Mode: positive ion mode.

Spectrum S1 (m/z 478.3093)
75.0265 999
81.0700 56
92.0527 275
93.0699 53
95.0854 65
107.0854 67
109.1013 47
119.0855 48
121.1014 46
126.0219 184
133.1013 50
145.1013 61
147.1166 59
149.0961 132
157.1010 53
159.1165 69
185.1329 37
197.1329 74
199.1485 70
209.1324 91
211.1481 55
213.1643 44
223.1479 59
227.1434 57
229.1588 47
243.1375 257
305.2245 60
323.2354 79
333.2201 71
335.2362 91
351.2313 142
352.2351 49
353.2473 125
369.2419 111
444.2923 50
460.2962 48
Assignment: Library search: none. Tentative formulas, best first: C26H44N3O3S+ (100% of fragment height). Small ions: 159.1165 C12H15+, 157.1010 C12H13+, 147.1166 C11H15+, 145.1013 C11H13+, 107.0854 C8H11+, 95.0854 C7H11+, 93.0699 C7H9+, 81.0700 C6H9+. Elutes at 4.3 min.

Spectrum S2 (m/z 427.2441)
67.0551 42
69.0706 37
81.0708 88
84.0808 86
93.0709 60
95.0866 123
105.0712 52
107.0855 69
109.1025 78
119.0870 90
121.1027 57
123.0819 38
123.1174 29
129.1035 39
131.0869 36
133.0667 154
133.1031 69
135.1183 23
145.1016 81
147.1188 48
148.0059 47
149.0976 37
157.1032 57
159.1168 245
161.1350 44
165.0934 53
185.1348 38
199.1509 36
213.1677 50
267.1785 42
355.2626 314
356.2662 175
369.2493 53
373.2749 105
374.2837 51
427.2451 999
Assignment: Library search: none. No formula scored well. Small ions: 159.1168 C12H15+, 145.1016 C11H13+, 131.0869 C10H11+, 129.1035 C6H13N2O+, 123.1174 C9H15+, 109.1025 C8H13+, 107.0855 C8H11+, 105.0712 C8H9+, 95.0866 C7H11+, 93.0709 C7H9+, 84.0808 C5H10N+, 81.0708 C6H9+, 69.0706 C5H9+, 67.0551 C5H7+. Elutes at 4.6 min.

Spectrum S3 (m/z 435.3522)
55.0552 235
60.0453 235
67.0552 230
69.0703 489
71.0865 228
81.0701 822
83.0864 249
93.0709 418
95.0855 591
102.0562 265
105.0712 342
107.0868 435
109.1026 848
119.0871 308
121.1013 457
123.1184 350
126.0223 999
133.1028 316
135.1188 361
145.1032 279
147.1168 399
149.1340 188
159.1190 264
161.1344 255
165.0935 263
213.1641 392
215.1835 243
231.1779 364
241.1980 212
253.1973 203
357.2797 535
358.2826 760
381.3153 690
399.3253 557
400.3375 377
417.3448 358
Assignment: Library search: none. No formula scored well. Small ions: 147.1168 C11H15+, 121.1013 C9H13+, 109.1026 C8H13+, 107.0868 C8H11+, 105.0712 C8H9+, 102.0562 C4H8NO2+, 95.0855 C7H11+, 93.0709 C7H9+, 83.0864 C6H11+, 81.0701 C6H9+, 71.0865 C5H11+, 69.0703 C5H9+, 67.0552 C5H7+, 60.0453 C2H6NO+, 55.0552 C4H7+. Elutes at 5.0 min.

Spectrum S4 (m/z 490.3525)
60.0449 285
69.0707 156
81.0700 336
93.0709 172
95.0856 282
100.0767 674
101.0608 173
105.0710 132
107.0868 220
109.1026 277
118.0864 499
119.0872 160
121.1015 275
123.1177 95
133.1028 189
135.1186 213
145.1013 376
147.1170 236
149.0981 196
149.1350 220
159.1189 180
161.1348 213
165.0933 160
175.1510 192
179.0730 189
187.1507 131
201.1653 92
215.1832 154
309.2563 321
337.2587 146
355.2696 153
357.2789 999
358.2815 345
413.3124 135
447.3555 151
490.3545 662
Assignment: Best ion formula, uncertain: C29H48NO5+. Elutes at 4.5 min.
Peak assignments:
60.0449 = C2H6NO+
69.0707 = C5H9+
81.0700 = C6H9+
93.0709 = C7H9+
95.0856 = C7H11+
100.0767 = C5H10NO+
101.0608 = C5H9O2+
105.0710 = C8H9+
107.0868 = C8H11+
118.0864 = C5H12NO2+
121.1015 = C9H13+
123.1177 = C9H15+
145.1013 = C11H13+
147.1170 = C11H15+
201.1653 = C15H21+
309.2563 = C23H33+
357.2789 = C24H37O2+
490.3545 = C29H48NO5+ precursor

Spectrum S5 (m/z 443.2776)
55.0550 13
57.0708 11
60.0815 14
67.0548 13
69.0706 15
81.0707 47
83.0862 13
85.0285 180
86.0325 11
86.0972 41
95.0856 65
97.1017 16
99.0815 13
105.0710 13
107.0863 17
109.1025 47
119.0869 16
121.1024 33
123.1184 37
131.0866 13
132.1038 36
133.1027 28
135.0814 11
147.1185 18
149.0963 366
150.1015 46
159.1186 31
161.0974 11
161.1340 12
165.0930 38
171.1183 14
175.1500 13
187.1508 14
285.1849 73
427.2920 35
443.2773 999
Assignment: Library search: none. No formula scored well. Small ions: 121.1024 C9H13+, 109.1025 C8H13+, 95.0856 C7H11+, 86.0972 C5H12N+, 85.0285 C4H5O2+, 81.0707 C6H9+. Elutes at 4.8 min.

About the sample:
Species: Mus musculus
Instrument: Q-Exactive
Preparation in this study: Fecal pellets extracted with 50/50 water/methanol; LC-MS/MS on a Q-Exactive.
This injection: latitude and longitude as deposited: 32.84 N, 117.26 W; genotype: LDLR knockout; cage: 4; extract: 50/50 water/methanol; time: collection 17; dose: 8 weeks; medium: high-fat diet; setting: On counter; treatment: room air control; material: feces
Dataset: Mouse Fecal Metabolites
